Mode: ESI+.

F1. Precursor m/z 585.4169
ms2 = [(101.0237, 16, "C4H5O3+"), (135.1172, 23, "C10H15+"), (145.0331, 19), (145.0542, 33), (145.0895, 19), (147.1180, 26), (149.1304, 20), (151.1523, 20), (162.1396, 23), (175.1431, 36), (177.1648, 15, "C13H21+"), (187.1521, 18), (189.1634, 30, "C14H21+"), (205.2001, 13), (207.1773, 18), (217.1937, 59, "C16H25+"), (219.1747, 15, "C15H23O+"), (228.1813, 12), (229.1940, 12, "C17H25+"), (230.2034, 15), (245.2290, 15), (295.2405, 13, "C22H31+"), (296.0257, 14), (299.2792, 11), (313.2561, 17), (325.2144, 11, "C22H29O2+"), (365.3238, 22), (379.3119, 11), (405.3496, 31, "C30H45+"), (406.3321, 14), (423.3586, 100, "C30H47O+"), (424.3664, 23), (441.3737, 95, "C30H49O2+"), (442.3667, 37), (479.3216, 13), (585.4138, 12, "C36H57O6+ (precursor)")]
ID: Best ion formula, uncertain: C36H57O6+. Retention time: 9.1 min.

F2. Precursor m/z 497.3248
ms2 = [(81.0721, 4), (86.0494, 4), (87.0433, 4, "C4H7O2+"), (97.1011, 4), (98.9846, 18, "H4O4P+"), (154.9876, 9, "C6H4O3P+"), (155.0101, 100, "C3H8O5P+"), (155.1192, 4), (161.1344, 3), (173.0203, 20, "C3H10O6P+"), (175.0839, 3), (211.0329, 5), (227.1287, 4), (229.0227, 10), (229.0485, 56), (249.2542, 6), (265.2506, 4), (267.2727, 6), (283.3084, 4), (296.1987, 4), (314.9114, 3), (328.3293, 4), (339.7701, 5), (352.2738, 4), (368.0641, 4), (382.1712, 4), (387.7260, 3), (413.1053, 4), (417.8378, 4), (423.2858, 7, "C21H44O6P+ (loss of C3H6O2)"), (432.3003, 3), (441.3934, 5), (467.1185, 4), (468.0874, 4), (471.1876, 5), (497.3254, 63, "C24H50O8P+ (precursor)")]
ID: Probably LPG O-18:1, C24H49O8P, as [M+H]+. Retention time: 9.1 min.

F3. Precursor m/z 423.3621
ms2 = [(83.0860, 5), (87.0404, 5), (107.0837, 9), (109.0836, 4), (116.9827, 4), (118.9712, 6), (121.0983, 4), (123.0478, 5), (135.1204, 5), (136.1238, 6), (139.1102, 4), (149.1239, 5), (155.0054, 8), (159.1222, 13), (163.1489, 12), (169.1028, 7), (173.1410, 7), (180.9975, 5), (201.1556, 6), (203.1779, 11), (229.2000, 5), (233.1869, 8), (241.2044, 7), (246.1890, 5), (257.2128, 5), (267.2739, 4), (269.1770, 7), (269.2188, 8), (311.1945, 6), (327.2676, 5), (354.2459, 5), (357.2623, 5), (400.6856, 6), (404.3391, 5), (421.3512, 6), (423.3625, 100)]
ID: Best ion formula, uncertain: C30H47O+. A better scan would help confirm this. Retention time: 9.1 min.

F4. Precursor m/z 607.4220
ms2 = [(84.0954, 4), (95.0796, 3), (113.0259, 3), (127.0314, 6), (135.1168, 9, "C10H15+"), (137.0970, 5, "C9H13O+"), (138.9174, 4), (141.0149, 7), (145.0526, 3), (147.1189, 5), (151.0793, 3), (155.0082, 5), (159.0122, 3), (165.0905, 100, "C10H13O2+"), (166.0955, 5), (177.0874, 4), (189.1290, 4), (190.1676, 5), (217.1018, 3), (345.0757, 4), (345.2848, 4), (391.7327, 3), (423.3864, 4), (431.3895, 30, "C29H51O2+"), (432.3928, 18), (433.4018, 6, "C29H53O2+"), (461.2832, 4), (470.9620, 4), (523.3320, 3), (547.2797, 4), (548.2407, 4), (582.9944, 4), (588.4702, 3), (596.3413, 4), (604.2405, 4), (604.3492, 4)]
ID: Likely formula C35H58O8 ([M+H]+, ion C35H59O8+). Class: Prenol lipids. Retention time: 9.1 min.

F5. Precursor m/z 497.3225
ms2 = [(88.0367, 4), (93.0704, 3), (98.1051, 3), (98.9852, 21, "H4O4P+"), (111.1150, 4), (146.0241, 3), (153.9933, 3), (154.9790, 3), (155.0098, 100, "C3H8O5P+"), (157.0131, 3), (173.0183, 11), (176.0284, 3), (197.0808, 3), (204.9217, 3), (210.9310, 4), (218.1167, 3), (228.0727, 4), (229.0461, 37, "C6H14O7P+"), (230.9340, 3), (231.0526, 4), (233.0718, 4), (284.9639, 4), (311.0147, 4), (324.2715, 3), (325.3163, 13), (355.2253, 3), (403.3138, 4), (420.9224, 3), (423.2942, 6), (424.2919, 7), (435.1001, 3), (453.3216, 4), (457.2746, 4), (478.4033, 3), (481.2892, 4), (497.3251, 79, "C24H50O8P+ (precursor)")]
ID: Probably LPG O-18:1, C24H49O8P, as [M+H]+. Retention time: 9.1 min.

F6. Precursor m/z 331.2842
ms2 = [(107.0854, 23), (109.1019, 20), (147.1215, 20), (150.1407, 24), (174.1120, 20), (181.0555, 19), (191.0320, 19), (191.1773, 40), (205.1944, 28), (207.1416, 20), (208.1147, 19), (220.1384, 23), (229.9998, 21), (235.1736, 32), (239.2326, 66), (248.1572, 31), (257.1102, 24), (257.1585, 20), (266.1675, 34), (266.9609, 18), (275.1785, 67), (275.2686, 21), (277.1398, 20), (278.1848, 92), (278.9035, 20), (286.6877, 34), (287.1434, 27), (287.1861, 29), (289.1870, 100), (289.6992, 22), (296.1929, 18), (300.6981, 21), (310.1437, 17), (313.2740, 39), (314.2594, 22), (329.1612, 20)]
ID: Composition C19H39O4+; not identified further. A better scan would help confirm this. Much of the strong signal is not assigned to this ion. Retention time: 9.2 min.

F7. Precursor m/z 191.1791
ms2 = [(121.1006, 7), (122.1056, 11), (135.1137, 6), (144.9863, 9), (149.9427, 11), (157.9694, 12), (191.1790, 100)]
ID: Best ion formula, uncertain: C14H23+. Possibly formed in the source. Retention time: 9.2 min.

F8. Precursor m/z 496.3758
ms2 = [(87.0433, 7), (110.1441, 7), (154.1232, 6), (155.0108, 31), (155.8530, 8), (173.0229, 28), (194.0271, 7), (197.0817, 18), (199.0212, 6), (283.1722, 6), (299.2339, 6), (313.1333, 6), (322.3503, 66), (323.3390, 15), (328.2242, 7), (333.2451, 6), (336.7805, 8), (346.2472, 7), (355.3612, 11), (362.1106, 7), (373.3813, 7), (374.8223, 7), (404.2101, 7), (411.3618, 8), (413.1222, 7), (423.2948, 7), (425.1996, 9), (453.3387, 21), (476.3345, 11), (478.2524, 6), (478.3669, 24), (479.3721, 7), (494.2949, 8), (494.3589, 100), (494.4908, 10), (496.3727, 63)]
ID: Composition C25H55NO6P+; not identified further. A better scan would help confirm this. Retention time: 9.3 min.

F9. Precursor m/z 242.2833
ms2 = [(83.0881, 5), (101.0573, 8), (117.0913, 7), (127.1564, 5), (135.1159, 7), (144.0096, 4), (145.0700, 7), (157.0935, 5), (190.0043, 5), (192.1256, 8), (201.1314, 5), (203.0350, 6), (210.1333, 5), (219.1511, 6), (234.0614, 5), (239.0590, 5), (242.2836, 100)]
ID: Best ion formula, uncertain: C16H36N+. A better scan would help confirm this. Retention time: 9.3 min.

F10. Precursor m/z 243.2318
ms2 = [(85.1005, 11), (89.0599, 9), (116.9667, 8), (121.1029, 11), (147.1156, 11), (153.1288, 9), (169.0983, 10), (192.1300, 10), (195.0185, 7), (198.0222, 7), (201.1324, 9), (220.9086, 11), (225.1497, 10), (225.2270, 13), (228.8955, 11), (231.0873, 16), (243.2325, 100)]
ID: Composition C15H31O2+; not identified further. A better scan would help confirm this. Retention time: 9.3 min.

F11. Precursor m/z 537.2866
ms2 = [(133.0916, 2), (142.0352, 2), (145.0867, 6, "C7H13O3+"), (209.1083, 2, "C14H13N2+"), (341.3008, 1), (352.1712, 2, "C25H22NO+"), (378.1770, 2), (392.1917, 2), (393.2147, 2, "C24H29N2O3+"), (406.2217, 3), (407.2239, 3, "C27H27N4+"), (408.2281, 2), (419.2031, 2, "C30H27O2+"), (421.2397, 6, "C28H29N4+"), (422.2460, 5), (423.2544, 3, "C28H31N4+"), (435.2568, 3, "C29H31N4+"), (436.2587, 2), (437.2672, 7, "C29H33N4+"), (438.2819, 2, "C31H36NO+ (loss of C2HN3O2)"), (449.2348, 3, "C29H29N4O+ (loss of C4H8O2)"), (450.2814, 5, "C32H36NO+ (loss of CHN3O2)"), (464.2831, 2), (479.2614, 2), (493.2202, 2, "C30H29N4O3+ (loss of C3H8)"), (494.2780, 2, "C32H36N3O2+ (loss of HNCO)"), (508.2527, 3), (509.2924, 16, "C32H37N4O2+ (loss of CO)"), (510.2941, 5), (521.2621, 3), (522.2195, 2), (522.2610, 9), (523.2651, 3), (535.2593, 2), (535.3101, 6), (537.2841, 100, "C33H37N4O3+ (precursor)")]
ID: Likely formula C33H36N4O3 ([M+H]+, ion C33H37N4O3+). Class: Tetrapyrroles and derivatives. Retention time: 9.3 min.

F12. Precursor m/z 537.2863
ms2 = [(136.9986, 2), (142.0278, 6), (145.0847, 6, "C7H13O3+"), (182.0534, 2), (206.9973, 2), (367.1956, 2), (371.2769, 2), (402.2244, 2), (405.2156, 1, "C25H29N2O3+"), (406.2137, 2), (407.2202, 4, "C27H27N4+"), (408.2279, 3, "C24H30N3O3+"), (413.0900, 2), (421.2372, 7, "C28H29N4+"), (422.2432, 6, "C25H32N3O3+"), (433.1992, 2, "C28H25N4O+"), (434.2044, 3), (435.2146, 3, "C28H27N4O+"), (435.2488, 2), (436.2600, 3), (437.2741, 8), (449.2738, 2), (463.2511, 2, "C30H31N4O+ (loss of C3H6O2)"), (464.2944, 2), (493.2181, 2), (493.2451, 2, "C32H33N2O3+ (loss of CH4N2)"), (494.2376, 3), (501.4561, 2), (507.2426, 3), (508.2436, 5), (509.2904, 12, "C32H37N4O2+ (loss of CO)"), (510.2948, 5), (522.2378, 2), (522.2696, 4), (523.2579, 2), (537.2856, 100, "C33H37N4O3+ (precursor)")]
ID: Likely formula C33H36N4O3 ([M+H]+, ion C33H37N4O3+). Class: Tetrapyrroles and derivatives. A better scan would help confirm this. Retention time: 9.4 min.

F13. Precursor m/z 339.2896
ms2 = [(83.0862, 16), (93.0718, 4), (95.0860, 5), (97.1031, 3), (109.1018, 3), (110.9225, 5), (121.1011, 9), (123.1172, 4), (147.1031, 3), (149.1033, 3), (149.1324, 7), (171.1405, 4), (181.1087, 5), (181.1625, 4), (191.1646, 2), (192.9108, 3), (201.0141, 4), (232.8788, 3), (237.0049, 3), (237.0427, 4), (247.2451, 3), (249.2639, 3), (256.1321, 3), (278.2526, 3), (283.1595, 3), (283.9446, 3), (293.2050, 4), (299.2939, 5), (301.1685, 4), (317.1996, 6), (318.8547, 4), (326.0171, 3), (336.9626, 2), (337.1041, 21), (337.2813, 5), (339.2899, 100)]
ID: Best ion formula, uncertain: C21H39O3+. Retention time: 9.4 min.

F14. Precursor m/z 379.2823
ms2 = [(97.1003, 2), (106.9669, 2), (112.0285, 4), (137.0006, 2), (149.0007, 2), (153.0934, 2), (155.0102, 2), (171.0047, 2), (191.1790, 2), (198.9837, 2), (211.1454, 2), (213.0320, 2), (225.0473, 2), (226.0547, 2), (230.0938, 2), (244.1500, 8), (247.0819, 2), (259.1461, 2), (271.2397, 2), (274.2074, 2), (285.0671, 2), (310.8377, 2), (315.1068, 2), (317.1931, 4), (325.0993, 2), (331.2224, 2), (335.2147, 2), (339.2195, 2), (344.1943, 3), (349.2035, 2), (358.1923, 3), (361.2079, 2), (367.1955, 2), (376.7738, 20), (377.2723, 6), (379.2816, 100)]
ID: Best ion formula, uncertain: C23H39O4+. A better scan would help confirm this. Retention time: 9.4 min.

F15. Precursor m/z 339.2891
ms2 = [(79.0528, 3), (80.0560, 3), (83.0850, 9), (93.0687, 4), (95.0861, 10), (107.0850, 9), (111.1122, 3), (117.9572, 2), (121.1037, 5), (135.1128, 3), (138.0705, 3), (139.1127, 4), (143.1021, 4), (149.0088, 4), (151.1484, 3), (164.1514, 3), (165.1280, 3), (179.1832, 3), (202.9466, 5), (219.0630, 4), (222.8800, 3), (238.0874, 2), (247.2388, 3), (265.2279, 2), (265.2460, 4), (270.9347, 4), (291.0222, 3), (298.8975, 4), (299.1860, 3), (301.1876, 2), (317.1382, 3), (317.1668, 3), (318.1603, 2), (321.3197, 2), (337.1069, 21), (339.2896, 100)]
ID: Best ion formula, uncertain: C21H39O3+. Retention time: 9.4 min.

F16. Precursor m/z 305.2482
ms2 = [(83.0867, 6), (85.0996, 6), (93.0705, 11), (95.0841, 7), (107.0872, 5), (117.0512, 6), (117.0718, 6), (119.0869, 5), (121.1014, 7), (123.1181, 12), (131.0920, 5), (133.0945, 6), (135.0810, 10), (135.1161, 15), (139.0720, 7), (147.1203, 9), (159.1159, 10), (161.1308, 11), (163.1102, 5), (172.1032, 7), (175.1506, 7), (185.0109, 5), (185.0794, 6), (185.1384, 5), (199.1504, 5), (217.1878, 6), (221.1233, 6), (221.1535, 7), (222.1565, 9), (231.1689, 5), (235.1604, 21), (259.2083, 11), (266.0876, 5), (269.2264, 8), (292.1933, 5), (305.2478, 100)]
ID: Composition C20H33O2+; not identified further. Retention time: 9.4 min.

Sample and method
Organism: Mus musculus
MS platform: maXis
Preparation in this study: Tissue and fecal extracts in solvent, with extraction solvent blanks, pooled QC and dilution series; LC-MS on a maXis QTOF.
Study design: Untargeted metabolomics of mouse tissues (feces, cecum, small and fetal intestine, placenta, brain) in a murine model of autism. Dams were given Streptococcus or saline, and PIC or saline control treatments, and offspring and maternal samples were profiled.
Material: feces
Study: CalTech murine model autism study
Tags: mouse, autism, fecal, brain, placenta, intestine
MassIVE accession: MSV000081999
